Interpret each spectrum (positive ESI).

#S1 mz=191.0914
55.019 <100> (C3H3O+) | 79.055 <3> | 87.045 <30> (C4H7O2+) | 91.055 <7> (C7H7+) | 93.070 <5> (C7H9+ (loss of CH6O5)) | 103.055 <2> | 105.070 <10> | 107.049 <2> | 107.086 <6> | 116.966 <6> | 117.070 <11> | 119.049 <2> | 119.086 <8> | 120.081 <2> | 121.065 <6> | 121.101 <5> | 127.039 <17> (C6H7O3+ (loss of C2H8O2)) | 131.049 <3> | 131.085 <14> | 133.101 <2> | 135.044 <2> | 135.080 <9> | 135.117 <2> | 139.982 <14> | 145.065 <9> | 145.101 <21> | 147.080 <4> | 147.117 <3> | 149.060 <4> | 149.096 <8> | 154.969 <3> | 163.075 <10> | 163.112 <7> | 167.977 <19> | 173.060 <4> | 173.096 <5>
Which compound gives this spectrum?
Ion formula probably C8H15O5+. The call may need more than this one scan. Elutes at 3.4 min.

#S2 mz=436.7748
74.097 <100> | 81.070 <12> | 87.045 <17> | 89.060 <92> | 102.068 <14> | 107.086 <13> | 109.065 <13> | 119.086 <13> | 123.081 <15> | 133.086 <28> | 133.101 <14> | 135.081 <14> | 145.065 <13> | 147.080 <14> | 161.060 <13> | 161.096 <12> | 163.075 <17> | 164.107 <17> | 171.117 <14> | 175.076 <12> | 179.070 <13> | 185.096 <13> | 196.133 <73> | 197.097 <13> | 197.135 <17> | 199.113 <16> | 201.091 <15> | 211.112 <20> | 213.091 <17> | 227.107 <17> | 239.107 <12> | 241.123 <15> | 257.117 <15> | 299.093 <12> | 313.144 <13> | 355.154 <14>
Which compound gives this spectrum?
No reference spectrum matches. No formula scored well. Fragments with one fitting formula: 171.117 C13H15+, 164.107 C10H14NO+, 135.081 C9H11O+, 133.101 C10H13+, 133.086 C6H13O3+, 123.081 C8H11O+, 119.086 C9H11+, 109.065 C7H9O+, 107.086 C8H11+, 89.060 C4H9O2+, 87.045 C4H7O2+, 81.070 C6H9+, 74.097 C4H12N+. Elutes at 4.7 min.

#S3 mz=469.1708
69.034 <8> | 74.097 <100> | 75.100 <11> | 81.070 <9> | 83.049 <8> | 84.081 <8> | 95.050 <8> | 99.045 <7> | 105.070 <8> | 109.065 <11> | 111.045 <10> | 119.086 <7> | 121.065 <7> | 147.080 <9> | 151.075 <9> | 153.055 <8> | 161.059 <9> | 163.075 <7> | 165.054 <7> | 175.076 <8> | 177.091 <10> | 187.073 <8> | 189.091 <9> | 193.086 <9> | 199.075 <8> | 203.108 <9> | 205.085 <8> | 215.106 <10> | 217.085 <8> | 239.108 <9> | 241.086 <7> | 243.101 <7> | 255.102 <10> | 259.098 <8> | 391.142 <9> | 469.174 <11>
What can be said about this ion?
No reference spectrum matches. No formula scored well. Fragments with one fitting formula: 153.055 C8H9O3+, 121.065 C8H9O+, 119.086 C9H11+, 111.045 C6H7O2+, 109.065 C7H9O+, 105.070 C8H9+, 99.045 C5H7O2+, 95.050 C6H7O+, 84.081 C5H10N+, 83.049 C5H7O+, 81.070 C6H9+, 74.097 C4H12N+, 69.034 C4H5O+. Elutes at 4.1 min.

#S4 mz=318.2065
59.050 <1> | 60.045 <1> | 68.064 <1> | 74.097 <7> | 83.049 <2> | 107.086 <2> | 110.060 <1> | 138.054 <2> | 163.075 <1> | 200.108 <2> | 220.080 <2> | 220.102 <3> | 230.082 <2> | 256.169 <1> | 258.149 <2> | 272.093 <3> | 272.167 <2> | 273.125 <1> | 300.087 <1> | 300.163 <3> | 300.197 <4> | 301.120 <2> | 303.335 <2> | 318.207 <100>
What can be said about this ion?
Ion formula probably C19H28NO3+. Elutes at 2.4 min.

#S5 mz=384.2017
57.071 <9> (C4H9+) | 58.042 <7> | 69.034 <4> (C4H5O+) | 73.029 <14> (C3H5O2+) | 74.097 <100> | 80.055 <11> | 83.050 <4> | 87.045 <5> (C4H7O2+) | 89.060 <50> (C4H9O2+) | 102.068 <4> | 105.070 <3> | 109.065 <4> | 125.061 <3> | 133.086 <15> (C6H13O3+) | 159.118 <3> | 161.097 <3> | 171.117 <4> (C13H15+) | 173.097 <4> | 193.086 <3> | 201.091 <4> | 257.117 <4> | 260.135 <3> | 275.128 <4> (C16H19O4+) | 285.112 <4> | 289.107 <6> (C16H17O5+ (loss of C3H13NO2)) | 303.122 <7> (C17H19O5+ (loss of C2H11NO2)) | 306.101 <3> | 321.133 <10> | 331.118 <5> | 331.155 <4> | 334.131 <4> | 335.111 <5> | 349.128 <7> | 349.169 <3> | 366.155 <3> | 367.137 <4>
Annotation?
Ion formula probably C19H30NO7+. Elutes at 4.4 min.

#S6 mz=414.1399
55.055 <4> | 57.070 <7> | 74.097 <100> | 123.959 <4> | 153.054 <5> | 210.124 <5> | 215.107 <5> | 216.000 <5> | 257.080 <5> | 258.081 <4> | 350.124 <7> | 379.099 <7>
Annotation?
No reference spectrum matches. No formula scored well. Fragments with one fitting formula: 74.097 C4H12N+, 57.070 C4H9+. Elutes at 2.5 min.

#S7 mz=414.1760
57.071 <8> (C4H9+) | 74.097 <100> (C4H12N+) | 83.049 <4> (C5H7O+) | 95.049 <3> | 98.061 <3> | 109.065 <3> | 137.059 <3> | 145.064 <4> | 191.071 <3> | 215.105 <4> | 217.767 <12> | 230.084 <4> | 243.101 <3> | 270.916 <3> | 273.112 <3> | 303.320 <5> | 336.111 <4> | 379.097 <4>
Best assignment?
Ion formula probably C19H28NO9+. Elutes at 2.9 min.
Candidates for C19H27NO9 [M+H]+, with the chance of each: 38% CCN(CC)Cc1c(O)c(OC)c(O)c2c1C(=O)OC1C2OC(CO)C(O)C1O; 62% other

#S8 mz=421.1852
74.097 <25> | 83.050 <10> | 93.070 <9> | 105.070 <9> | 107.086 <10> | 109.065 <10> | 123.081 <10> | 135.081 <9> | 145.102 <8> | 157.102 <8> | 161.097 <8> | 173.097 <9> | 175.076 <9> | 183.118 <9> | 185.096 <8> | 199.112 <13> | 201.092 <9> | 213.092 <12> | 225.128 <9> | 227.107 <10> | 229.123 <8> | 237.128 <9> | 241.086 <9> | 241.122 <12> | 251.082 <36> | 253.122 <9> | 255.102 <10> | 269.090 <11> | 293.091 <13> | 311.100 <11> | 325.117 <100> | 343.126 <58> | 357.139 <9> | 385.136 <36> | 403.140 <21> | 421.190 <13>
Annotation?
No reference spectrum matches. No formula scored well. Losses from the precursor: C6H12O6 to 241.122. Fragments with one fitting formula: 157.102 C12H13+, 145.102 C11H13+, 135.081 C9H11O+, 123.081 C8H11O+, 109.065 C7H9O+, 107.086 C8H11+, 105.070 C8H9+, 93.070 C7H9+, 83.050 C5H7O+, 74.097 C4H12N+. Elutes at 5.2 min.

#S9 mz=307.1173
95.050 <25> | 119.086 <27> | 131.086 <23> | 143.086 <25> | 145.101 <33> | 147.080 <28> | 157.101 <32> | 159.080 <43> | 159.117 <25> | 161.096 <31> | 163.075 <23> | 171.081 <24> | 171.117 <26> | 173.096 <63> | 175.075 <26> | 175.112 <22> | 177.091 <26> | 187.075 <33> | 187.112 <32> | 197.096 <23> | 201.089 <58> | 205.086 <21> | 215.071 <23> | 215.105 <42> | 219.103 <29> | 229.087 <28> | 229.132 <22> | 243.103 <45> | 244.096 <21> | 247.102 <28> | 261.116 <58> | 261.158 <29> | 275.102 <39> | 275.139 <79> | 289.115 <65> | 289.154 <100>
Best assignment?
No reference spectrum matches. No formula scored well. Losses from the precursor: CH2O2 + H2O to 243.103, C5H8O4 to 175.075, C6H8O6 to 131.086. Fragments with one fitting formula: 159.080 C11H11O+, 157.101 C12H13+, 145.101 C11H13+, 143.086 C11H11+, 131.086 C10H11+, 119.086 C9H11+, 95.050 C6H7O+. Elutes at 3.0 min.

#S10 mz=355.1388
74.097 <100> | 95.050 <22> (C6H7O+) | 109.065 <21> (C7H9O+) | 119.085 <24> (C9H11+) | 125.060 <21> (C7H9O2+) | 135.080 <21> (C9H11O+) | 145.101 <22> (C11H13+) | 147.080 <22> (C10H11O+) | 149.096 <20> (C10H13O+) | 151.075 <20> (C9H11O2+) | 157.101 <24> (C12H13+) | 159.081 <25> (C11H11O+) | 161.096 <30> (C11H13O+) | 163.075 <25> (C10H11O2+) | 173.096 <25> (C12H13O+) | 175.075 <30> (C11H11O2+) | 175.112 <21> (C12H15O+) | 185.096 <22> (C13H13O+) | 187.112 <26> (C13H15O+) | 189.091 <33> (C12H13O2+) | 191.070 <21> (C11H11O3+) | 203.070 <23> (C12H11O3+) | 203.107 <32> (C13H15O2+) | 213.091 <23> (C14H13O2+) | 215.106 <22> (C14H15O2+) | 217.085 <31> (C13H13O3+) | 217.123 <23> (C14H17O2+) | 231.101 <40> | 245.118 <28> (C15H17O3+) | 249.112 <22> (C14H17O4+) | 259.097 <28> (C15H15O4+ (loss of C2H8O4)) | 273.112 <20> | 277.108 <25> (C15H17O5+ (loss of C2H6O3)) | 291.124 <30> (C16H19O5+ (loss of CH2O2 + H2O)) | 319.117 <20> | 337.132 <23>
Which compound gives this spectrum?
Ion C17H23O8+, likely [M+H]+ of C17H22O8; structure open. Elutes at 3.9 min.

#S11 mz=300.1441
59.050 <5> (C3H7O+) | 60.045 <6> (C2H6NO+) | 67.055 <17> (C5H7+) | 69.070 <20> (C5H9+) | 74.097 <14> (C4H12N+) | 83.050 <5> (C5H7O+) | 85.065 <44> (C5H9O+) | 86.060 <15> (C4H8NO+) | 93.070 <6> (C7H9+) | 95.050 <59> (C6H7O+) | 101.060 <11> (C5H9O2+) | 107.086 <5> (C8H11+) | 109.065 <6> (C7H9O+) | 115.076 <27> (C6H11O2+) | 123.044 <15> (C7H7O2+) | 127.075 <100> (C7H11O2+) | 133.101 <8> (C10H13+) | 141.055 <18> (C7H9O3+) | 144.066 <8> (C6H10NO3+) | 146.081 <46> (C6H12NO3+) | 155.070 <64> (C8H11O3+) | 165.091 <5> (C10H13O2+) | 166.086 <6> (C9H12NO2+) | 177.091 <6> (C11H13O2+) | 191.107 <9> (C12H15O2+) | 208.097 <19> (C11H14NO3+ (loss of C3H8O3)) | 222.112 <7> (C12H16NO3+ (loss of C2H6O3)) | 226.107 <10> (C11H16NO4+ (loss of C3H6O2)) | 232.154 <21> | 236.092 <6> (C12H14NO4+ (loss of C2H8O2)) | 237.111 <7> | 240.123 <14> | 247.097 <5> (C14H15O4+ (loss of 2 H2O + NH3)) | 265.143 <6> | 268.118 <49> (C13H18NO5+ (loss of CH4O)) | 282.207 <6>
What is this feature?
Ion C14H22NO6+, likely [M+H]+ of C14H21NO6; structure open. Elutes at 3.8 min.

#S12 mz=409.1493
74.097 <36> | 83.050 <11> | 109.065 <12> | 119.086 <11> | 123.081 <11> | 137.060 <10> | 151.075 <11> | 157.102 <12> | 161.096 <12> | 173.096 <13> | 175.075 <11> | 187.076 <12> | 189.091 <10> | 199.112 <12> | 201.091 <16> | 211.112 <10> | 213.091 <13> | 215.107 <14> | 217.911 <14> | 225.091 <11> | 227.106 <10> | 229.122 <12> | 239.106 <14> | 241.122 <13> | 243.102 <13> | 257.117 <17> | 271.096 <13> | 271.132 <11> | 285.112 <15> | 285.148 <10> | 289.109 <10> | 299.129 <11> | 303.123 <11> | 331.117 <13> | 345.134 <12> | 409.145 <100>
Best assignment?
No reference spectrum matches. No formula scored well. Losses from the precursor: CH2O2 + H2O to 345.134. Fragments with one fitting formula: 161.096 C11H13O+, 157.102 C12H13+, 123.081 C8H11O+, 119.086 C9H11+, 109.065 C7H9O+, 83.050 C5H7O+, 74.097 C4H12N+. Elutes at 4.8 min.

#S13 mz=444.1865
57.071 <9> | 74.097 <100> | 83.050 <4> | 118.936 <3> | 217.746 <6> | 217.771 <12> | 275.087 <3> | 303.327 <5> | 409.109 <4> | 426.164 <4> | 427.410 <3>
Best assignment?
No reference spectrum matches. Candidate ion formulas, none certain: C20H30NO10+, score 0.17. Fragments with one fitting formula: 74.097 C4H12N+. Elutes at 3.0 min.

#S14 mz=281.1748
74.097 <6> | 83.050 <11> (C5H7O+) | 93.070 <5> (C7H9+) | 105.070 <6> (C8H9+) | 107.086 <6> (C8H11+) | 109.065 <5> (C7H9O+) | 119.086 <10> (C9H11+) | 123.081 <5> (C8H11O+) | 124.075 <5> | 131.085 <6> (C10H11+) | 133.065 <5> (C9H9O+) | 133.101 <7> (C10H13+) | 135.080 <6> (C9H11O+) | 145.101 <7> (C11H13+) | 147.080 <9> (C10H11O+) | 147.117 <5> (C11H15+) | 149.096 <6> (C10H13O+) | 151.075 <7> (C9H11O2+) | 161.059 <7> | 161.096 <10> (C11H13O+) | 163.075 <6> (C10H11O2+) | 165.091 <6> (C10H13O2+) | 175.075 <14> | 175.112 <9> (C12H15O+) | 179.107 <5> (C11H15O2+) | 189.091 <12> | 193.084 <7> | 203.069 <8> | 203.107 <5> (C13H15O2+ (loss of C3H10O2)) | 217.085 <7> | 217.122 <6> (C14H17O2+ (loss of C2H8O2)) | 221.078 <8> | 221.118 <5> (C13H17O3+ (loss of C3H8O)) | 235.095 <7> | 263.093 <5> | 281.175 <100> (C16H25O4+ (precursor))
Best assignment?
Composition C16H25O4+; not identified further. Elutes at 3.7 min.

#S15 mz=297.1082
69.034 <17> (C4H5O+) | 81.070 <18> (C6H9+) | 105.070 <22> (C8H9+) | 109.065 <16> (C7H9O+) | 110.060 <26> (C6H8NO+) | 111.044 <17> (C6H7O2+) | 119.086 <19> (C9H11+) | 124.076 <100> (C7H10NO+) | 135.080 <16> (C9H11O+) | 137.059 <18> (C8H9O2+) | 138.055 <28> (C7H8NO2+) | 145.101 <18> (C11H13+) | 149.060 <18> (C9H9O2+) | 162.091 <21> (C10H12NO+) | 163.075 <24> (C10H11O2+) | 164.069 <15> | 164.106 <16> (C10H14NO+) | 177.090 <19> | 182.081 <15> (C9H12NO3+) | 189.091 <17> (C12H13O2+) | 190.088 <15> | 191.070 <20> (C11H11O3+) | 205.086 <24> (C12H13O3+ (loss of CH4N2O3)) | 208.096 <18> | 223.111 <16> | 233.080 <17> | 235.109 <57> (C12H15N2O3+ (loss of CH2O3)) | 237.087 <18> | 237.124 <21> | 251.099 <20> | 251.138 <21> | 261.085 <15> | 261.119 <21> | 279.098 <65> (C13H15N2O5+ (loss of H2O)) | 279.129 <61> | 297.105 <53>
Which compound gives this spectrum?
Ion C13H17N2O6+, likely [M+H]+ of C13H16N2O6; structure open. Elutes at 1.8 min.

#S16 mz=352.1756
57.071 <8> (C4H9+) | 70.066 <3> | 74.097 <100> (C4H12N+) | 109.065 <3> | 119.086 <4> | 125.061 <3> | 136.076 <2> | 138.091 <3> | 159.081 <2> | 168.067 <2> | 191.071 <3> | 202.086 <3> | 206.082 <2> | 214.087 <3> | 216.104 <3> | 230.118 <3> | 232.098 <4> (C13H14NO3+) | 246.075 <3> | 260.095 <6> | 260.130 <4> | 262.110 <3> | 270.112 <3> | 274.109 <7> (C15H16NO4+ (loss of C3H10O2)) | 279.134 <2> | 288.090 <3> | 288.125 <4> | 292.120 <4> | 306.099 <4> | 306.133 <4> | 316.118 <6> | 320.115 <5> | 334.129 <10> | 334.171 <3> | 334.204 <4> | 335.122 <3> | 352.174 <24> (C18H26NO6+ (precursor))
Which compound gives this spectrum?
Ion formula probably C18H26NO6+. A better scan would help confirm this. Elutes at 2.6 min.
Candidates for C18H25NO6 [M+H]+, with the chance of each: 8% Retrorsine, CC=C1CC(C)C(O)(CO)C(=O)OCC2=CCN3CCC(OC1=O)C23; 6% Anacrotine, CC=C1CC(C)C(C)(O)C(=O)OCC2=CCN3CC(O)C(OC1=O)C23; 3% Senecionine N-oxide, CC=C1CC(C)C(C)(O)C(=O)OCC2=CC[N+]3([O-])CCC(OC1=O)C23; 3% CCCN1c2cc(OC)c(OC)cc2C(O)=C(CC(=O)OCC)C1O; 80% other

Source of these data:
Source given for the study: environmental samples
Mass spectrometer: Q Exactive HF
Preparation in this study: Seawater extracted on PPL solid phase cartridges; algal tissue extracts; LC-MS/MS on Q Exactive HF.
This injection: water position: Benthos; setting: kelp forest site 2; material: seawater dissolved organic matter; extract: PPL solid phase extraction
Data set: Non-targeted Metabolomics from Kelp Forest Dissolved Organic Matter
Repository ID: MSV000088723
